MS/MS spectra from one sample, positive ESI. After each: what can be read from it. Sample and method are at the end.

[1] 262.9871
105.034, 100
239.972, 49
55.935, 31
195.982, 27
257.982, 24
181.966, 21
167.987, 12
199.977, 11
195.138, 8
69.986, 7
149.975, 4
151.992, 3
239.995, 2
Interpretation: Likely inorganic or metal-containing ion. Estimated probability 0.80.

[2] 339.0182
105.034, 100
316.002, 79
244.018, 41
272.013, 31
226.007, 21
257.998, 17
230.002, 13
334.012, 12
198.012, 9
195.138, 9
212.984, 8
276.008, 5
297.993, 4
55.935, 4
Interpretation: Probably not a sample metabolite as such: iron adduct ion, FeC16H13NO4+. Estimated probability 0.54.

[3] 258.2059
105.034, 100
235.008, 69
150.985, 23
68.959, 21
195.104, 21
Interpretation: Tentative composition C14H28NO3+. Much of the strong signal is not assigned to this ion.

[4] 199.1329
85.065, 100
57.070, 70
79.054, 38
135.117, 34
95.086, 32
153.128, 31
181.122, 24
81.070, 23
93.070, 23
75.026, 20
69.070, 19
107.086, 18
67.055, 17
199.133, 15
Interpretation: Losses from the precursor: H2O to 181.122, CH2O2 to 153.128, CH2O2 + H2O to 135.117. Main product ions: 85.065 C5H9O+, 79.054 C6H7+, 57.070 C4H9+. Likely formula C11H18O3 ([M+H]+, ion C11H19O3+). Estimated probability 0.79.

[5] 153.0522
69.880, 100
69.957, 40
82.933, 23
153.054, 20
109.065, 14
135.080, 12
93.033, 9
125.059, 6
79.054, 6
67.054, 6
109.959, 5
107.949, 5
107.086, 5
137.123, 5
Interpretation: Fragments with one fitting formula: 67.054 C5H7+. No formula scored well. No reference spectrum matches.

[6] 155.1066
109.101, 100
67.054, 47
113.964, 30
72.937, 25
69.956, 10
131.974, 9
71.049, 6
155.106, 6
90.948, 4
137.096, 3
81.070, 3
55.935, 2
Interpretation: Losses from the precursor: CH2O2 to 109.101. Likely formula C9H14O2 ([M+H]+, ion C9H15O2+). Estimated probability 0.87.

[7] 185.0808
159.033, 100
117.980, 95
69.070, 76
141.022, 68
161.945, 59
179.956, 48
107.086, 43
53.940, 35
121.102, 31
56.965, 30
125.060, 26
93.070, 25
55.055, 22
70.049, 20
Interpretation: Losses from the precursor: C2H4O2 to 125.060. Assigned ions: 125.060 C7H9O2+, 107.086 C8H11+, 93.070 C7H9+, 69.070 C5H9+. Tentative composition C9H13O4+. Much of the strong signal is not assigned to this ion.

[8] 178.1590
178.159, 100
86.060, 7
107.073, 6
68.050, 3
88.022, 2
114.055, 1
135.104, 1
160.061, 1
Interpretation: Likely formula C12H19N ([M+H]+, ion C12H20N+).

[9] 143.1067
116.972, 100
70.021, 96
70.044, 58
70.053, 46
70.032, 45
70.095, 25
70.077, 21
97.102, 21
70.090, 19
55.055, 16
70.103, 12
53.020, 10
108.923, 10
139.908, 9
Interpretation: Losses from the precursor: CH2O2 to 97.102. Tentative composition C8H15O2+. Much of the strong signal is not assigned to this ion.

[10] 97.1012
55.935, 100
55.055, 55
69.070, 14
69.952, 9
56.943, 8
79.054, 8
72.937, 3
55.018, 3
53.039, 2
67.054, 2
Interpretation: Losses from the precursor: C2H4 to 69.070, C3H6 to 55.055. Tentative composition C7H13+. The call may need more than this one scan.

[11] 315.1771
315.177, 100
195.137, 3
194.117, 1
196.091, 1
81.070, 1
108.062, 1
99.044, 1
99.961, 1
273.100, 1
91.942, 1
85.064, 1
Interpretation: Fragments with one fitting formula: 81.070 C6H9+. No formula scored well. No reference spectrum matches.

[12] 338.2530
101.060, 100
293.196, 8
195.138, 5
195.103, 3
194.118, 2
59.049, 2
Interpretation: Assigned ions: 293.196 C14H29O6+, 101.060 C5H9O2+. Tentative composition C16H36NO6+. Estimated probability 0.57.

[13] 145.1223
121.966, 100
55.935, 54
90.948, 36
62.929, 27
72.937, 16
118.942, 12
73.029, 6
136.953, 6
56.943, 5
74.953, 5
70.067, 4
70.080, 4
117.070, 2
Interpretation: Tentative composition C8H17O2+. Much of the strong signal is not assigned to this ion.

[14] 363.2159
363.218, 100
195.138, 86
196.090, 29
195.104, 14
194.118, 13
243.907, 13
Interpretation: Tentative composition C21H31O5+. Estimated probability 0.81.

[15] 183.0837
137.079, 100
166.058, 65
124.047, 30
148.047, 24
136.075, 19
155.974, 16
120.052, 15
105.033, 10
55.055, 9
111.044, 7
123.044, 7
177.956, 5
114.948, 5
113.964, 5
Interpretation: Losses from the precursor: NH3 to 166.058, H2O + NH3 to 148.047, CH2O2 to 137.079. Fragments with one fitting formula: 55.055 C4H7+. No formula scored well. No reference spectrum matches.

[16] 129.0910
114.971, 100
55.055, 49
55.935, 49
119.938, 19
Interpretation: Likely formula C7H12O2 ([M+H]+, ion C7H13O2+). Much of the strong signal is not assigned to this ion.

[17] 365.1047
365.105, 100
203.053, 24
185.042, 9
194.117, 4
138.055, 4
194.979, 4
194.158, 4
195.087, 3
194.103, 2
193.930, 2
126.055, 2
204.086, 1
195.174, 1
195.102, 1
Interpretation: Losses from the precursor: C6H10O5 to 203.053, C6H12O6 to 185.042. Peaks explained: 203.053 C6H12NaO6+, 195.102 C11H15O3+, 195.087 C7H15O6+, 185.042 C6H10NaO5+. Likely formula C12H22O11 ([M+Na]+, ion C12H22NaO11+). Estimated probability 0.82.

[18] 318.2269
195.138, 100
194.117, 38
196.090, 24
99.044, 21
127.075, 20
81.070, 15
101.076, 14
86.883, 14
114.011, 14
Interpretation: Fragments with one fitting formula: 99.044 C5H7O2+, 81.070 C6H9+. Candidate ion formulas, none certain: C16H32NO5+ 0.13. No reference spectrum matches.

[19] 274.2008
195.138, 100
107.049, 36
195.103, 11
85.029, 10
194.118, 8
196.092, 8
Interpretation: Tentative composition C14H28NO4+. Estimated probability 0.54.

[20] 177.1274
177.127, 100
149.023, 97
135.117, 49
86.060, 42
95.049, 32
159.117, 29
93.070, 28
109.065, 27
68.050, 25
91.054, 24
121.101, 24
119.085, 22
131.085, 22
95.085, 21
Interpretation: Losses from the precursor: H2O to 159.117, C2H2O to 135.117, C2H6O to 131.085, C5H8 to 109.065. Main product ions: 135.117 C10H15+, 95.049 C6H7O+. Ion formula C12H17O+; adduct and structure open. Estimated probability 1.00.

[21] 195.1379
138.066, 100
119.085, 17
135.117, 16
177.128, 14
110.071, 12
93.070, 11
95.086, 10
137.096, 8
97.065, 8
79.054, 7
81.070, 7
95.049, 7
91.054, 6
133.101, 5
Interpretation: Losses from the precursor: H2O to 177.128, C2H4O2 to 135.117. Fragments: 177.128 C12H17O+, 135.117 C10H15+, 119.085 C9H11+. Ion formula C12H19O2+; adduct and structure open.

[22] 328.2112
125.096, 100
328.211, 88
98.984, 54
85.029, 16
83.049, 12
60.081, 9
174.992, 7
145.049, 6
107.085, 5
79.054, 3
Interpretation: Main product ions: 125.096 C8H13O+, 85.029 C4H5O2+, 83.049 C5H7O+, 60.081 C3H10N+. Tentative composition C17H30NO5+. Estimated probability 0.66.

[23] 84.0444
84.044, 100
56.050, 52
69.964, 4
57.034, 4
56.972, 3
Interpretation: Losses from the precursor: CO to 56.050. Main product ions: 57.034 C3H5O+, 56.050 C3H6N+. Likely formula C4H5NO ([M+H]+, ion C4H6NO+). Estimated probability 0.89.
Candidates for C4H5NO [M+H]+, with the chance of each: allyl isocyanate, C=CCN=C=O, p=0.12; other, p=0.88

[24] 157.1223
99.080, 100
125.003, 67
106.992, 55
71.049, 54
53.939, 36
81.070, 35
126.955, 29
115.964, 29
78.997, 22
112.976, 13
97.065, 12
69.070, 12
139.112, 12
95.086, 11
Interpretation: Losses from the precursor: H2O to 139.112. Assigned ions: 99.080 C6H11O+, 81.070 C6H9+, 71.049 C4H7O+. Likely formula C9H16O2 ([M+H]+, ion C9H17O2+). Much of the strong signal is not assigned to this ion.

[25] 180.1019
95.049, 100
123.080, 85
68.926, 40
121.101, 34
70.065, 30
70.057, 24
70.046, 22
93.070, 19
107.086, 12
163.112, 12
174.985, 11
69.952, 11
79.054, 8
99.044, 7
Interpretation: Likely formula C10H13NO2 ([M+H]+, ion C10H14NO2+). Estimated probability 0.90.
Candidates for C10H13NO2 [M+H]+, with the chance of each: XMC, CNC(=O)Oc1cc(C)cc(C)c1, p=0.46; Xylylcarb, CNC(=O)Oc1ccc(C)c(C)c1, p=0.23; other, p=0.31

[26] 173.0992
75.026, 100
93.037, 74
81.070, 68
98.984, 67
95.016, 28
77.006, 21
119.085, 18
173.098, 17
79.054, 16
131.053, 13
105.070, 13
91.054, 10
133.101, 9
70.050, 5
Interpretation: Losses from the precursor: C3H6 to 131.053. Main product ions: 93.037 C3H9OS+, 75.026 C3H7S+. Tentative composition C9H17OS+. Estimated probability 0.53.

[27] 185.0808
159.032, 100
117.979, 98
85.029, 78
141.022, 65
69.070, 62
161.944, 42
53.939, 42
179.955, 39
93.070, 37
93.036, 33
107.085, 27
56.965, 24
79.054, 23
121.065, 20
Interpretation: Losses from the precursor: CH2O2 + H2O to 121.065. Assigned ions: 107.085 C8H11+, 93.070 C7H9+, 85.029 C4H5O2+, 69.070 C5H9+. Tentative composition C9H13O4+. Much of the strong signal is not assigned to this ion.

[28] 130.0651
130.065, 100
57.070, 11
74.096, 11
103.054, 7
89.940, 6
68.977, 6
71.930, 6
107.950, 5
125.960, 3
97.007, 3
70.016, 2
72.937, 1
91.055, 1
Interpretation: Losses from the precursor: HCN to 103.054. Peaks explained: 103.054 C8H7+, 91.055 C7H7+. Tentative composition C9H8N+.

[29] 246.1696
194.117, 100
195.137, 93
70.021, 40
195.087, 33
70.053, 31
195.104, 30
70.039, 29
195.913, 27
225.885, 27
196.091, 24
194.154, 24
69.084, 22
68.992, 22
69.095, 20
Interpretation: Tentative composition C12H24NO4+. Much of the strong signal is not assigned to this ion.
